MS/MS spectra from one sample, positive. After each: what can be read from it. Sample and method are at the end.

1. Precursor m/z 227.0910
- dominant, > 20 %: 73.0286 [C3H5O2+]	140.0464 [C7H8O3+•]	155.0706 [C8H11O3+ loss of C3H4O2]	181.0496 [C9H9O4+ loss of C2H6O]	209.0809 [C11H13O4+ loss of H2O]
- intermediate, 5–20 %: 98.0602	116.0704	121.1009 [C9H13+]	123.0441 [C7H7O2+]	149.1335	167.0704 [C9H11O3+ loss of C2H4O2]	191.1422	222.1471	227.0913 [C11H15O5+ (precursor)]
Tentatively COc1cc(C(=O)CCO)cc(OC)c1O (C11H14O5, [M+H]+). Class: Organooxygen compounds. Confidence 0.58. RT 175 s.
Ranked candidates for C11H14O5 [M+H]+: COc1cc(C(=O)CCO)cc(OC)c1O (58%) | something else (42%)

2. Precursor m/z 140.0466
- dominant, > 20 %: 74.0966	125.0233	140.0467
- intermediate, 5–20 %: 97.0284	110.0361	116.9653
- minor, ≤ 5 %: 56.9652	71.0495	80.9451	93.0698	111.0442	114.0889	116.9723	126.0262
By mass alone: 125.0233 C6H5O3+, 97.0284 C5H5O2+. No formula scored well. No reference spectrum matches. RT 180 s.

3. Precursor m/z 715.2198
- dominant, > 20 %: 175.0366 [C8H8NaO3+]
- intermediate, 5–20 %: 65.9783	117.1270 [C7H17O+]	122.0292	220.0349 [C9H9NaO5+•]	225.1557	286.0853	382.8248	461.8421	569.8696	715.2097
Best ion formula, uncertain: C33H40NaO16+. Confidence 0.73. RT 181 s.

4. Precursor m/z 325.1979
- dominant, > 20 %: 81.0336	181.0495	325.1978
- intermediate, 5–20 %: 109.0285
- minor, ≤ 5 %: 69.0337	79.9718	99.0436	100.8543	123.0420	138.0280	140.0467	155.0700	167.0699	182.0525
By mass alone: 109.0285 C6H5O2+, 99.0436 C5H7O2+, 81.0336 C5H5O+, 69.0337 C4H5O+. No formula scored well. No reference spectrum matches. RT 183 s.

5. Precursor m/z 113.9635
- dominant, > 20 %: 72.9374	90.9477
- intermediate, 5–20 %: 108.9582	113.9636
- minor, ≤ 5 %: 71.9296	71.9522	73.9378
Reads as iron adduct ion (FeC2H4NO+). Confidence 0.97. RT 187 s.

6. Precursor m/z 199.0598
- dominant, > 20 %: 74.0967	91.0542 [C7H7+]	95.0493 [C6H7O+]	140.0468 [C7H8O3+•]	155.0702 [C8H11O3+ loss of CO2]
- intermediate, 5–20 %: 100.0758	123.0442 [C7H7O2+ loss of C2H4O3]
- minor, ≤ 5 %: 56.9652	75.0894	77.0548	97.0278
Tentatively Syringic acid, COc1cc(C(=O)O)cc(OC)c1O (C9H10O5, [M+H]+). Class: Benzene and substituted derivatives. Confidence 0.57. RT 187 s.
Ranked candidates for C9H10O5 [M+H]+: Syringic acid, COc1cc(C(=O)O)cc(OC)c1O (57%) | 3-Hydroxy-4,5-dimethoxybenzoic acid, COc1cc(C(=O)O)cc(O)c1OC (5%) | something else (38%)

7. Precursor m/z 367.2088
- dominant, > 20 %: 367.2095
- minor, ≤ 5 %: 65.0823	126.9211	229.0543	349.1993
Best ion formula, uncertain: C18H32NaO6+. RT 188 s.

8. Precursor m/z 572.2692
- dominant, > 20 %: 167.0702 [C9H11O3+]	193.0857 [C11H13O3+]
- intermediate, 5–20 %: 161.0593 [C10H9O2+]	163.0752 [C10H11O2+]	181.0861 [C10H13O3+]	355.1534	387.1807	405.1903 [C22H29O7+]
- minor, ≤ 5 %: 131.0490 [C9H7O+]	151.0755 [C9H11O2+]	168.0735	179.0707 [C10H11O3+]	201.0909	237.1121
Tentatively Ssioriside, COc1cc(CC(CO)C(COC2OCC(O)C(O)C2O)Cc2cc(OC)c(O)c(OC)c2)cc(OC)c1O or a related isomer (C27H38O12, [M+NH4]+). Class: Lignan glycosides. Confidence 0.69. RT 189 s.
Ranked candidates for C27H38O12 [M+NH4]+: Ssioriside, COc1cc(CC(CO)C(COC2OCC(O)C(O)C2O)Cc2cc(OC)c(O)c(OC)c2)cc(OC)c1O (69%) | something else (31%)

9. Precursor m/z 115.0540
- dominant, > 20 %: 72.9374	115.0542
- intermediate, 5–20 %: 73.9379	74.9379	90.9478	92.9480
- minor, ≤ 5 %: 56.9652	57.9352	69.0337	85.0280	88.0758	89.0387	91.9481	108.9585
Best ion formula, uncertain: C9H7+. Another ion of the same compound would help confirm this. RT 192 s.

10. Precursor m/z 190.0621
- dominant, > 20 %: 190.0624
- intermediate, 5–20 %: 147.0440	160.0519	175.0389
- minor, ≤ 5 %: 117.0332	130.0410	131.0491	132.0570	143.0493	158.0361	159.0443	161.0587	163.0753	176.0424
Reads as calcium adduct ion (CaC5H14N2O3+). Confidence 0.70. RT 192 s.

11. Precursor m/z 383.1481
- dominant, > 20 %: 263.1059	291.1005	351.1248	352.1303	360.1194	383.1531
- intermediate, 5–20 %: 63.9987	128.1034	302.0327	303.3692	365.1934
Ion formula C22H23O6+; adduct and structure open. A better scan would help confirm this. RT 193 s.

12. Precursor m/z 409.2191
- dominant, > 20 %: 409.2206 [C20H34NaO7+ (precursor)]
- intermediate, 5–20 %: 391.2100 [C20H32NaO6+ loss of H2O]
- minor, ≤ 5 %: 86.0986	189.1974	402.0349
Best ion formula, uncertain: C20H34NaO7+. Confidence 0.83. RT 194 s.
Ranked candidates for C20H34O7 [M+Na]+: Rhodojaponin VI, CC1(O)CC23CC(O)C4(O)C(C(O)C(O)C4(C)C)C(C)(O)C2CCC1C3O (14%) | Kalmitoxin I, CC1(O)CC23C(O)C1CCC2C(C)(O)C1CC(O)C(C)(C)C1(O)C(O)C3O (6%) | CC1(O)CC2(O)CC(O)C3(O)C(C(O)C(O)C3(C)C)C(C)(O)C3CCC1C32 (4%) | something else (76%)

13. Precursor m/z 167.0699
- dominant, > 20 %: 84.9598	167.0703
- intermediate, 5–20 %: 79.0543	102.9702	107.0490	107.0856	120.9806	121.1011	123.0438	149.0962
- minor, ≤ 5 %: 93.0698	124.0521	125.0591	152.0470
Ion formula C9H11O3+; adduct and structure open. RT 194 s.

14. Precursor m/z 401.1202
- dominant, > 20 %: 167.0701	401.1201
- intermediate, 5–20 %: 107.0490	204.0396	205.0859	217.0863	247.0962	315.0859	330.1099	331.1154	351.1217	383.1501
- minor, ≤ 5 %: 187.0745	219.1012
Reads as metal adduct ion. Confidence 0.50. RT 195 s.

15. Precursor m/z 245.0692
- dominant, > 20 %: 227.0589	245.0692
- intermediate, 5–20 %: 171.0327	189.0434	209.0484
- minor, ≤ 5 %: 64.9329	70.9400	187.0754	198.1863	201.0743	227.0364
Reads as metal adduct ion. Confidence 0.92. RT 195 s.

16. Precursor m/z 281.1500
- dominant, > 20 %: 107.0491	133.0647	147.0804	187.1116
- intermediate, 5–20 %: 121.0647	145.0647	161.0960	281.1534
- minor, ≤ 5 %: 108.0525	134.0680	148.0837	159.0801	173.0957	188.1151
By mass alone: 121.0647 C8H9O+, 107.0491 C7H7O+. Formula candidates: C14H21N2O4+, score 0.39. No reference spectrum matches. RT 198 s.

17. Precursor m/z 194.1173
- dominant, > 20 %: 135.0440 [C8H7O2+ loss of C3H9N]	194.1175 [C11H16NO2+ (precursor)]
- intermediate, 5–20 %: 58.0656 [C3H8N+]	107.0489 [C7H7O+ loss of C4H9NO]
- minor, ≤ 5 %: 71.9519	72.0346	93.0697	105.0697 [C8H9+ loss of C3H7NO2]	133.0645	135.0805 [C9H11O+ loss of C2H5NO]	136.0478	163.0989	167.0712	189.0430
C11H16NO2+; most likely C11H16NO2 as [M]+. No structure assigned. Confidence 0.87. RT 199 s.
Ranked candidates for C11H16NO2 [M]+: (4-carboxyphenyl)methyl-trimethylazanium, C[N+](C)(C)Cc1ccc(C(=O)O)cc1 (53%) | (3-carboxyphenyl)methyl-trimethylazanium, C[N+](C)(C)Cc1cccc(C(=O)O)c1 (6%) | something else (41%)

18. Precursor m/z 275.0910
- dominant, > 20 %: 107.0491 [C7H7O+ hydroxybenzyl]	275.0908 [C15H15O5+ (precursor)]
- intermediate, 5–20 %: 169.0497 [C8H9O4+]	217.0502 [C12H9O4+ loss of C3H6O]	247.0966 [C14H15O4+ loss of CO]
- minor, ≤ 5 %: 81.1067	108.0526	109.1013	167.8917	204.0773	216.0782	229.0901	232.0732	233.0788
[M+H]+ of C15H14O5, probably phloretin, O=C(CCc1ccc(O)cc1)c1c(O)cc(O)cc1O. Confidence 0.74. RT 203 s.
Ranked candidates for C15H14O5 [M+H]+: phloretin, O=C(CCc1ccc(O)cc1)c1c(O)cc(O)cc1O (74%) | something else (26%)

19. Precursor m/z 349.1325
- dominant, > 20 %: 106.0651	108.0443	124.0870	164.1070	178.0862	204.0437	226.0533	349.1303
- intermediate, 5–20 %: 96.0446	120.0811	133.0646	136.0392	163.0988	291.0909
Formula candidates: C16H21N4O3S+, score 0.73. If right, neutral C16H20N4O3S, [M+H]+. Assuming C16H21N4O3S+: assigned ions: 291.0909 C13H15N4O2S+, 226.0533 C10H12NO3S+, 178.0862 C10H12NO2+, 164.1070 C10H14NO+, 136.0392 C7H6NO2+, 133.0646 C9H9O+, 124.0870 C6H10N3+, 120.0811 C8H10N+, 108.0443 C6H6NO+, 106.0651 C7H8N+, 96.0446 C5H6NO+. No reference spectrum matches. RT 208 s.

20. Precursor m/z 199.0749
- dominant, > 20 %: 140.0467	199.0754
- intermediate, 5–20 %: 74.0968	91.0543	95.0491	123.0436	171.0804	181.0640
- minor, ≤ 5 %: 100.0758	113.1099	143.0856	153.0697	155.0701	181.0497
Best ion formula, uncertain: C13H11O2+. This spectrum alone may not be enough to confirm it. RT 208 s.

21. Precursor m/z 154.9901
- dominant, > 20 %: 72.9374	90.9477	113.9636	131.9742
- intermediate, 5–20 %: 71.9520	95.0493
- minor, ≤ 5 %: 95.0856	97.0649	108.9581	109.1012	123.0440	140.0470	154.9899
Reads as inorganic or metal-containing ion. Confidence 0.80. RT 217 s.

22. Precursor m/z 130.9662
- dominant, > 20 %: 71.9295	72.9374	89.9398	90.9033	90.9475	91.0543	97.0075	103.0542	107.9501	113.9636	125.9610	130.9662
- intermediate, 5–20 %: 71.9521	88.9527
Reads as inorganic or metal-containing ion. Confidence 0.80. RT 218 s.

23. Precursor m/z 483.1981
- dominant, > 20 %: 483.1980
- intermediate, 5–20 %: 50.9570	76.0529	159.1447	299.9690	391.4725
Ion formula C25H32NaO8+; adduct and structure open. Another ion of the same compound would help confirm this. RT 218 s.

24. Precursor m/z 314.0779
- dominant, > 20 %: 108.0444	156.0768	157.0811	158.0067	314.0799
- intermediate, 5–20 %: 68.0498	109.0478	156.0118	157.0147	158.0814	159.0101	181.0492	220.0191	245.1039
By mass alone: 158.0814 C7H12NO3+, 156.0768 C6H10N3O2+, 108.0444 C6H6NO+, 68.0498 C4H6N+. No formula scored well. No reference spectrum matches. RT 219 s.

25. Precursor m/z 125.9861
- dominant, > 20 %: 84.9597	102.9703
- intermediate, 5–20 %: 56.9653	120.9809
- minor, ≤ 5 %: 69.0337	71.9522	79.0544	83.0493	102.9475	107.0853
Reads as calcium adduct ion (CaC3H4NO2+). Confidence 0.65. RT 224 s.

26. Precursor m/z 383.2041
- dominant, > 20 %: 123.0417 [C5H8NaO2+]	290.2120	383.2022 [C18H32NaO7+ (precursor)]
- intermediate, 5–20 %: 59.0498 [C3H7O+]	95.0486 [C6H7O+]	160.1658	276.7685	291.2136
Best ion formula, uncertain: C18H32NaO7+. A better scan would help confirm this. Confidence 0.63. RT 225 s.
Ranked candidates for C18H32O7 [M+Na]+: Tributyl citrate, CCCCOC(=O)CC(O)(CC(=O)OCCCC)C(=O)OCCCC (33%) | something else (67%)

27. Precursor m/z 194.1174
- dominant, > 20 %: 135.0440 [C8H7O2+ loss of C3H9N]	194.1176 [C11H16NO2+ (precursor)]
- intermediate, 5–20 %: 58.0656 [C3H8N+]	107.0489 [C7H7O+ loss of C4H9NO]
- minor, ≤ 5 %: 71.9522	107.0857 [C8H11+ loss of C3H5NO2]	123.0794	133.1014	135.0802	147.1170	149.0951	150.9993	165.1280	179.9942
C11H16NO2+; most likely C11H16NO2 as [M]+. No structure assigned. Confidence 0.87. RT 230 s.
Ranked candidates for C11H16NO2 [M]+: (4-carboxyphenyl)methyl-trimethylazanium, C[N+](C)(C)Cc1ccc(C(=O)O)cc1 (53%) | (3-carboxyphenyl)methyl-trimethylazanium, C[N+](C)(C)Cc1cccc(C(=O)O)c1 (6%) | something else (41%)

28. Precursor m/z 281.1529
- dominant, > 20 %: 211.0751 [C14H11O2+ loss of C5H10]	281.1521 [C19H21O2+ (precursor)]
- intermediate, 5–20 %: 107.0490 [C7H7O+]	127.1123 [C8H15O+]	166.8847	197.0600 [C13H9O2+ loss of C6H12]	225.0906 [C15H13O2+ loss of C4H8]
C19H21O2+; most likely C19H20O2 as [M+H]+. No structure assigned. A better scan would help confirm this. Confidence 0.73. RT 233 s.

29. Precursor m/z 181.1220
- dominant, > 20 %: 79.0544 [C6H7+]	81.0699 [C6H9+]	85.0286 [C4H5O2+ loss of C7H12]	93.0700 [C7H9+ loss of C4H8O2]	95.0855 [C7H11+ loss of C4H6O2]	107.0853 [C8H11+ loss of C3H6O2]	116.9718	121.0648 [C8H9O+ loss of C3H8O]	121.1014 [C9H13+ loss of C2H4O2]	135.1169 [C10H15+ loss of CH2O2]	145.1014 [C11H13+ loss of 2 H2O]	163.1118 [C11H15O+ loss of H2O]	171.0650	181.1219 [C11H17O2+ (precursor)]
[M+H]+ of C11H16O2, probably Dihydroactinidiolide, CC1(C)CCCC2(C)OC(=O)C=C12. Class: Benzofurans. Confidence 0.79. RT 234 s.
Ranked candidates for C11H16O2 [M+H]+: Dihydroactinidiolide, CC1(C)CCCC2(C)OC(=O)C=C12 (79%) | something else (21%)

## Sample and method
Organism or sample type: Homo sapiens
MS platform: Q Exactive
Time: visit 2
Extract: ethanol-water (9:1)
Method: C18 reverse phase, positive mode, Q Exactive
Treatment: sleep restriction/sleep loss
Material: stool
Dataset: ONR Primary - Stool
